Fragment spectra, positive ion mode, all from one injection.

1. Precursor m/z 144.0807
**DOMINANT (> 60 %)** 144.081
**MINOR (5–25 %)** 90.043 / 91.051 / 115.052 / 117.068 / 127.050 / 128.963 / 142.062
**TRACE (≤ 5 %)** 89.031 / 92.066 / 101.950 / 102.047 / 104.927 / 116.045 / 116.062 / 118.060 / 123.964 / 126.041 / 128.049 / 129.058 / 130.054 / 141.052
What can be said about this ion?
Composition C10H10N+; not identified further. tR 80 s.

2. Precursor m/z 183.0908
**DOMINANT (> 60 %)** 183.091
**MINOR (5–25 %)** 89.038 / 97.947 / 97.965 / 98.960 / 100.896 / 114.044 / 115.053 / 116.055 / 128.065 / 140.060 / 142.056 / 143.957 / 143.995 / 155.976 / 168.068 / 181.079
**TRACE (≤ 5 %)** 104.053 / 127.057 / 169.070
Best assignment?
Composition C12H11N2+; not identified further. A better scan would help confirm this. tR 147 s.

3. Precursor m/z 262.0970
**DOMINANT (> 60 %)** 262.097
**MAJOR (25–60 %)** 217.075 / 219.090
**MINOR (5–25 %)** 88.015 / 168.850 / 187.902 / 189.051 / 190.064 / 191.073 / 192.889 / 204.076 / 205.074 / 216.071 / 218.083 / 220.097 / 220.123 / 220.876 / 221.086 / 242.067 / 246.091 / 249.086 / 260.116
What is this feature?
Tentative composition C16H12N3O+. (p = 0.60). tR 150 s.
Peak formulas, by exact mass: 190.064 C14H8N+ loss of C2H4N2O; 205.074 C14H9N2+ loss of C2H3NO; 217.075 C15H9N2+ loss of CH3NO; 219.090 C15H11N2+ loss of HNCO; 262.097 C16H12N3O+ precursor

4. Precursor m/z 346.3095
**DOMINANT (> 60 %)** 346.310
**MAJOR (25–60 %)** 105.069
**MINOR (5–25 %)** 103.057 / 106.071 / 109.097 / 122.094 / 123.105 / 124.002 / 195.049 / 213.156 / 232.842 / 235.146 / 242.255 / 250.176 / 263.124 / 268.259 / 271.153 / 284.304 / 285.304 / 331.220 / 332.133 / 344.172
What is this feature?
Likely N-(2-phenylethyl)pentadecanamide, CCCCCCCCCCCCCCC(=O)NCCc1ccccc1 or a close isomer (C23H39NO, [M+H]+). tR 461 s.

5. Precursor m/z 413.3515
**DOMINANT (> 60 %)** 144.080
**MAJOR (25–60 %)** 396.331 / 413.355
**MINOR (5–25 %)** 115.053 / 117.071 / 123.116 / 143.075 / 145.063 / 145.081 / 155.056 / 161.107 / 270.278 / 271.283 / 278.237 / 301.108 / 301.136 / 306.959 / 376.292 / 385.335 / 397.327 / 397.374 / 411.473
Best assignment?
[M+H]+ of C27H44N2O; a weak lead is Heptadecanoic acid tryptamide, CCCCCCCCCCCCCCCCC(=O)NCCc1c[nH]c2ccccc12 or something close to it. Likely class: Indoles and derivatives. (p = 0.58). tR 478 s.
Structure candidates for C27H44N2O [M+H]+, most likely first: 0.32 Heptadecanoic acid tryptamide, CCCCCCCCCCCCCCCCC(=O)NCCc1c[nH]c2ccccc12; 0.68 not listed
Peak formulas, by exact mass: 115.053 C9H7+; 123.116 C9H15+; 144.080 C10H10N+; 145.063 C10H9O+; 161.107 C10H13N2+; 270.278 C17H36NO+; 413.355 C27H45N2O+ precursor

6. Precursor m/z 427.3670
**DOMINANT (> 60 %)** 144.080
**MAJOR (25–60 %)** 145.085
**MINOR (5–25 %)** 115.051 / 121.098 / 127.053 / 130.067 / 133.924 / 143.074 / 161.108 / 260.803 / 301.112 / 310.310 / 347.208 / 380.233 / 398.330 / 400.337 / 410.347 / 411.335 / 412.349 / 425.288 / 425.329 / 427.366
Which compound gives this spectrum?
Likely Tryptamide 426.4, CCCCCCCCCCCCCCCCCC(=O)NCCc1c[nH]c2ccccc12 or a close isomer (C28H46N2O, [M+H]+). tR 497 s.

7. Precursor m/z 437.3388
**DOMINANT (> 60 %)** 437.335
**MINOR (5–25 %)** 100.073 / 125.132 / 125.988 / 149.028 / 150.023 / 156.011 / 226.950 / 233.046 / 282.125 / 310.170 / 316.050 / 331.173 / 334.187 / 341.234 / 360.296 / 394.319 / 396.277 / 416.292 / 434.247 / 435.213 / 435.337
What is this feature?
Tentative composition C28H46NaO2+. Another ion of the same compound would help confirm this. tR 505 s.

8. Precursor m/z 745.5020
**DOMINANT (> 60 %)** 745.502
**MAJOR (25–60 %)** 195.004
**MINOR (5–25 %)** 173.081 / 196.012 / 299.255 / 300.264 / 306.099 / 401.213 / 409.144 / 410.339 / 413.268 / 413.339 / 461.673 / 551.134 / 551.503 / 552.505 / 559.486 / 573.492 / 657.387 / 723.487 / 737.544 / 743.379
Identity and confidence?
Tentative composition C38H75NaO10P+. tR 511 s.
Peak formulas, by exact mass: 173.081 C8H13O4+; 299.255 C18H35O3+; 573.492 C34H70O4P+; 745.502 C38H75NaO10P+ precursor

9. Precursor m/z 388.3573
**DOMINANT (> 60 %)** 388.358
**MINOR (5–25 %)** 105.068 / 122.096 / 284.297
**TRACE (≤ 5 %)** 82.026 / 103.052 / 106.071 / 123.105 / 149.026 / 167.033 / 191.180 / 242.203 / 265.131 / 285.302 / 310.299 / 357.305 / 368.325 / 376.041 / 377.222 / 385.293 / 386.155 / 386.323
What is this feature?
Likely formula C26H45NO ([M+H]+, ion C26H46NO+). (p = 0.90). tR 515 s.
Structure candidates for C26H45NO [M+H]+, most likely first: 0.11 N-(2-phenylethyl)octadecanamide, CCCCCCCCCCCCCCCCCC(=O)NCCc1ccccc1 (in silico); 0.89 not listed
Peak formulas, by exact mass: 103.052 C8H7+; 105.068 C8H9+; 122.096 C8H12N+; 191.180 C14H23+; 388.358 C26H46NO+ precursor

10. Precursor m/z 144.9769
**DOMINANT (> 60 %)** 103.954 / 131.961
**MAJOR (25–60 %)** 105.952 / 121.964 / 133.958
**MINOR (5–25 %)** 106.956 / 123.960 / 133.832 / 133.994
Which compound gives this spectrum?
Likely inorganic or metal-containing ion. (p = 0.80). tR 524 s.

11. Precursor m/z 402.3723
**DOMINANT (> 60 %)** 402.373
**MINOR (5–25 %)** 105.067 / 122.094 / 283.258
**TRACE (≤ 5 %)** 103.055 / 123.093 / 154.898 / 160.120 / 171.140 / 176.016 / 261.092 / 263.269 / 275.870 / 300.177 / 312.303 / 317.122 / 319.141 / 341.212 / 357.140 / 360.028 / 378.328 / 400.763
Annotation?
Likely formula C27H47NO ([M+H]+, ion C27H48NO+). tR 526 s.

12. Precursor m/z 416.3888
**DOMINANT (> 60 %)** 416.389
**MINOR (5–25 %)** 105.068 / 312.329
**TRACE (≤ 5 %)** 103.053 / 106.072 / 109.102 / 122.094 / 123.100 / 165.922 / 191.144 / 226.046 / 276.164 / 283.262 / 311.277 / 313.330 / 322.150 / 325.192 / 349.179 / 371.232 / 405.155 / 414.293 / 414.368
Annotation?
Tentative composition C28H50NO+. tR 547 s.

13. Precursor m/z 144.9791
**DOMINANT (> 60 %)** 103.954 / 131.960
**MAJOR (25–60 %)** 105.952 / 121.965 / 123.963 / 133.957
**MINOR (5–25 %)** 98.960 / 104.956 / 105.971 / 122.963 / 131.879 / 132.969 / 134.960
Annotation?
Likely inorganic or metal-containing ion. (p = 0.80). tR 558 s.

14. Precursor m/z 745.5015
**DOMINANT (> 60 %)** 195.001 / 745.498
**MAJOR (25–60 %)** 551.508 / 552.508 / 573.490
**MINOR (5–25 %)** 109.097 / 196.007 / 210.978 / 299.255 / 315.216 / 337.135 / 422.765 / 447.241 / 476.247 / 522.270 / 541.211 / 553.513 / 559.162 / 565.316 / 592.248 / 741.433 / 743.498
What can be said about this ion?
Likely formula C38H75O10P ([M+Na]+, ion C38H75NaO10P+). Likely class: Glycerophospholipids. (p = 0.71). tR 594 s.
Peak formulas, by exact mass: 299.255 C18H35O3+; 447.241 C20H41NaO7P+; 573.490 C37H65O4+; 745.498 C38H75NaO10P+ precursor

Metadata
Organism or sample type: Staphylococcus epidermidis
Acquired on: maXis
Sample metadata: medium: LB
Project: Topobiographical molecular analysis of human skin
